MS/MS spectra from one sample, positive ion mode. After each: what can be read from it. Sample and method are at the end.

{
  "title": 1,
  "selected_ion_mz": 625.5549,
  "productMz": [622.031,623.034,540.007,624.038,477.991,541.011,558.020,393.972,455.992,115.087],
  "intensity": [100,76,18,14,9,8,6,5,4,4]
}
Composition C37H73N2O5+; not identified further. Some main peaks are unassigned, so the spectrum may be mixed. Retention 9.0 min.

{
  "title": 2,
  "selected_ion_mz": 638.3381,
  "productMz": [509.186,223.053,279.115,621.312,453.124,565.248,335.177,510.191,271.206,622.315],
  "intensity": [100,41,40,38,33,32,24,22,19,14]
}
[M+NH4]+ of C33H50O7P2; best candidate, uncertain: CC(C)(C)c1ccc(OP2OCC3(CO2)COP(=O)(Oc2ccc(C(C)(C)C)cc2C(C)(C)C)OC3)c(C(C)(C)C)c1. (p = 0.54). Retention 9.1 min.
Ranked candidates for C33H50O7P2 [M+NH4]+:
CC(C)(C)c1ccc(OP2OCC3(CO2)COP(=O)(Oc2ccc(C(C)(C)C)cc2C(C)(C)C)OC3)c(C(C)(C)C)c1: 54%
none of these: 46%
Assigned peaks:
223.053 C11H12O3P+
271.206 C19H27O+
279.115 C15H20O3P+
335.177 C19H28O3P+
453.124 C21H27O7P2+
509.186 C25H35O7P2+
565.248 C29H43O7P2+ loss of C4H11N
621.312 C33H51O7P2+ loss of NH3

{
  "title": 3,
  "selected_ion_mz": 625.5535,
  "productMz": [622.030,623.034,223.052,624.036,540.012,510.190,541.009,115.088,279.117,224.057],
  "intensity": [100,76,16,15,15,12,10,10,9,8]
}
Composition C37H73N2O5+; not identified further. Some main peaks are unassigned, so the spectrum may be mixed. Retention 9.1 min.

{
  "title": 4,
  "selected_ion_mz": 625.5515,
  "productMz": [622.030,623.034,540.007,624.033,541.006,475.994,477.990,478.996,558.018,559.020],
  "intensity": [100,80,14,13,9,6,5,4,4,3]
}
Composition C37H73N2O5+; not identified further. Some main peaks are unassigned, so the spectrum may be mixed. Retention 9.2 min.

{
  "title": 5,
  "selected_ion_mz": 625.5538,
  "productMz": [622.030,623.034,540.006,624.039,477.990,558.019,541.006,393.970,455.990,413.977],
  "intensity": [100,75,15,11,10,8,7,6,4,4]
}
Composition C37H73N2O5+; not identified further. Some main peaks are unassigned, so the spectrum may be mixed. Retention 9.2 min.

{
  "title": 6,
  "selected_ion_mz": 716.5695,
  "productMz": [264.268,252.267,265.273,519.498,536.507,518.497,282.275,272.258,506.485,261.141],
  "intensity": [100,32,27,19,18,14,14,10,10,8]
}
Ion C40H78NO9+, likely [M+H]+ of C40H77NO9; structure open. Class: Sphingolipids. (p = 0.70). Retention 9.5 min.
Assigned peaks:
264.268 C18H34N+
272.258 C16H34NO2+
506.485 C37H62+•
536.507 C34H66NO3+

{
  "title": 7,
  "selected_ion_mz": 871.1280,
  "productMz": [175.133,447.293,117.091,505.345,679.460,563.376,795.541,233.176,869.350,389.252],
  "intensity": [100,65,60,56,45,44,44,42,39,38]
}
Fragments with one fitting formula: 117.091 C6H13O2+. Retention 9.6 min.

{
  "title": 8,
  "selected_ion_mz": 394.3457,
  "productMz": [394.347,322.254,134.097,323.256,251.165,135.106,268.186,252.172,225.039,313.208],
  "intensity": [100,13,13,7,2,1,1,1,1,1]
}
[M+H]+ of C28H43N, probably DODPA, CC(C)(C)CC(C)(C)c1ccc(Nc2ccc(C(C)(C)CC(C)(C)C)cc2)cc1. Class: Benzene and substituted derivatives. This scan alone may not settle the call. (p = 0.72). Retention 9.7 min.
Ranked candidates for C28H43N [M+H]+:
DODPA, CC(C)(C)CC(C)(C)c1ccc(Nc2ccc(C(C)(C)CC(C)(C)C)cc2)cc1: 72%
CCC(C)CC(C)(C)c1ccc(Nc2ccc(C(C)(C)CC(C)(C)C)cc2)cc1: 5%
none of these: 23%
Assigned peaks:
134.097 C9H12N+
322.254 C23H32N+ from *C(C)(C)c1ccc(Nc2ccc(C(C)(C)CC(C)(C)C)cc2)cc1
394.347 precursor

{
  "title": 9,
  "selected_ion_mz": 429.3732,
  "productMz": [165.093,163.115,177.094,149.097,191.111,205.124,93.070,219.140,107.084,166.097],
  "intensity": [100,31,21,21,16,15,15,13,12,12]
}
Composition C29H49O2+; not identified further. Some main peaks are unassigned, so the spectrum may be mixed. Retention 9.9 min.

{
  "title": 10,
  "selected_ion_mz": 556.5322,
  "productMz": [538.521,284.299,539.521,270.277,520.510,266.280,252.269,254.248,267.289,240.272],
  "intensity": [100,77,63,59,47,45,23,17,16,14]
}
Composition C34H70NO4+; not identified further. This scan alone may not settle the call. Retention 10.0 min.

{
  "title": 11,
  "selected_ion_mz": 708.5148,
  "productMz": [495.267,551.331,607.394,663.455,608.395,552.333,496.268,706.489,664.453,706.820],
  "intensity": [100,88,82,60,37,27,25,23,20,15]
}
Candidate ion formulas, none certain: C51H66NO+ (score 0.11, explains 51%). Precursor loses C2H7N to 663.455. Retention 10.7 min.

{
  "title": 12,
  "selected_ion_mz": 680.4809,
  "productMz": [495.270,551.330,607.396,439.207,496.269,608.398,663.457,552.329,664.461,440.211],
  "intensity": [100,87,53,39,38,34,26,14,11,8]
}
Tentative composition C42H67NO4P+. This scan alone may not settle the call. Retention 10.7 min.

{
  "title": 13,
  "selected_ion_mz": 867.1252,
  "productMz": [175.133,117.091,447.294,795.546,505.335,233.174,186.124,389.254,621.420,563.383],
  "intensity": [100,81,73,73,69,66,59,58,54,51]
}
Fragments with one fitting formula: 117.091 C6H13O2+. Retention 10.8 min.

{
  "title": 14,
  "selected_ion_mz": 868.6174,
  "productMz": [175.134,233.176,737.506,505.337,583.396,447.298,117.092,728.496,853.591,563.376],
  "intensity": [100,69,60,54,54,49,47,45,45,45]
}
Fragments with one fitting formula: 117.092 C6H13O2+. Retention 10.9 min.

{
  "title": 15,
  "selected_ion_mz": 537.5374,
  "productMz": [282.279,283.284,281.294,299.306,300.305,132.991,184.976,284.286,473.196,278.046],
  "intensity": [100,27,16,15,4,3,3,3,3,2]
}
Ion C34H69N2O2+, likely [M+H]+ of C34H68N2O2; structure open. This scan alone may not settle the call. (p = 0.89). Retention 11.2 min.
Ranked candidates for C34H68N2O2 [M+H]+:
N-[2-(hexadecanoylamino)ethyl]hexadecanamide, CCCCCCCCCCCCCCCC(=O)NCCNC(=O)CCCCCCCCCCCCCCC: 41%
none of these: 59%
Assigned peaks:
281.294 C18H37N2+
282.279 C18H36NO+
299.306 C18H39N2O+

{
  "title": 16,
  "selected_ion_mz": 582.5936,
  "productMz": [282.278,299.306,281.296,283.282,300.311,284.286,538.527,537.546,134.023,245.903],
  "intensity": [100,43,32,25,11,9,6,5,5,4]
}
[M+NH4]+ of C36H72N2O2; a weak lead is N-[2-(hexadecanoylamino)ethyl]octadecanamide, CCCCCCCCCCCCCCCCCC(=O)NCCNC(=O)CCCCCCCCCCCCCCC or something close to it. (p = 0.68). Retention 11.2 min.
Ranked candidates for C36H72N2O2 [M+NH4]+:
N-[2-(hexadecanoylamino)ethyl]octadecanamide, CCCCCCCCCCCCCCCCCC(=O)NCCNC(=O)CCCCCCCCCCCCCCC: 68%
none of these: 32%
Assigned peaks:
281.296 C18H37N2+
282.278 C18H36NO+
299.306 C18H39N2O+

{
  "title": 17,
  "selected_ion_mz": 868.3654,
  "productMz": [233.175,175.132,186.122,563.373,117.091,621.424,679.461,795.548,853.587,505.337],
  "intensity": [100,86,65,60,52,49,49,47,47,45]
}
Fragments with one fitting formula: 117.091 C6H13O2+. Retention 11.2 min.

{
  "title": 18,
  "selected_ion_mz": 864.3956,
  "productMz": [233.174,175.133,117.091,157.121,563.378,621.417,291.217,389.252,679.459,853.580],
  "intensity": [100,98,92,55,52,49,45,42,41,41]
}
Fragments with one fitting formula: 117.091 C6H13O2+. Retention 11.5 min.

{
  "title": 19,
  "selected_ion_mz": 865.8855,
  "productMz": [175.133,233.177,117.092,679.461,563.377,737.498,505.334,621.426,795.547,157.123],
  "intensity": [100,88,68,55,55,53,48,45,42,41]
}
Fragments with one fitting formula: 117.092 C6H13O2+. Retention 11.7 min.

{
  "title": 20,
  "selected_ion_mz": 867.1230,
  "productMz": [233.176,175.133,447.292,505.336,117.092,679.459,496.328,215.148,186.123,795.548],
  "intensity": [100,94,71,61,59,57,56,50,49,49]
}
Fragments with one fitting formula: 117.092 C6H13O2+. Retention 11.9 min.

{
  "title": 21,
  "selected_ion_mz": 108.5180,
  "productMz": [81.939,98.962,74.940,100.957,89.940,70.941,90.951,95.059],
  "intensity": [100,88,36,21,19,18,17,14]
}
Reads as inorganic or metal-containing ion. (p = 0.80). Retention 12.2 min.

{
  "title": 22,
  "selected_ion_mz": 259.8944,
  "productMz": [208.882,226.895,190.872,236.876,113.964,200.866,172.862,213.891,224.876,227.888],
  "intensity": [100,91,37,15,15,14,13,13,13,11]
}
Reads as inorganic or metal-containing ion. (p = 0.80). Retention 12.3 min.

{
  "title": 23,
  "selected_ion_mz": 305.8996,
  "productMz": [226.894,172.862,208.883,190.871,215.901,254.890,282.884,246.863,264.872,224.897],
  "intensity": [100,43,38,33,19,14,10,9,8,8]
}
Reads as inorganic or metal-containing ion. (p = 0.80). Retention 12.3 min.

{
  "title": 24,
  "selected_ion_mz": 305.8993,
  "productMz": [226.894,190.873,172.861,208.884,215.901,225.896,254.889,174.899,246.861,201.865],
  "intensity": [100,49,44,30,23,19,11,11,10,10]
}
Reads as inorganic or metal-containing ion. (p = 0.80). Retention 12.3 min.

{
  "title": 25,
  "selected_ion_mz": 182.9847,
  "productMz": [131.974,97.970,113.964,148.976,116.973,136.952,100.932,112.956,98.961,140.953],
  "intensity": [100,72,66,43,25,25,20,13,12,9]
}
Reads as inorganic or metal-containing ion. (p = 0.80). Retention 12.4 min.

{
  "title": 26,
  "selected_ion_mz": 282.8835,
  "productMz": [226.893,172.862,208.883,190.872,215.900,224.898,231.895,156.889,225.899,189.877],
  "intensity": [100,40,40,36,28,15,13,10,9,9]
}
Reads as inorganic or metal-containing ion. (p = 0.80). Retention 12.4 min.

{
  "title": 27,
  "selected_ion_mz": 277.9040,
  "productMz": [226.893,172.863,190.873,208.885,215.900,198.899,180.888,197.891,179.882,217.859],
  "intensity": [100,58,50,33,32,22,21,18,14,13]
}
Reads as inorganic or metal-containing ion. (p = 0.80). Retention 12.4 min.

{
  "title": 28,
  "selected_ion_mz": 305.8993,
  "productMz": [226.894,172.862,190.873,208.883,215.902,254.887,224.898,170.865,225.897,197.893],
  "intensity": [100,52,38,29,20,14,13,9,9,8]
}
Reads as inorganic or metal-containing ion. (p = 0.80). Retention 12.4 min.

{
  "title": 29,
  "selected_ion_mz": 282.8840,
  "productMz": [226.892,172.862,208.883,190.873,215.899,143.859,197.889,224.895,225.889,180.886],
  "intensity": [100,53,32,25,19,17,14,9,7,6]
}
Reads as inorganic or metal-containing ion. (p = 0.80). Retention 12.5 min.

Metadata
Sample origin: Mus musculus
MS platform: impact
Extract: methanol-water (1:1)
Material: caecum tissue
Health: healthy
Method: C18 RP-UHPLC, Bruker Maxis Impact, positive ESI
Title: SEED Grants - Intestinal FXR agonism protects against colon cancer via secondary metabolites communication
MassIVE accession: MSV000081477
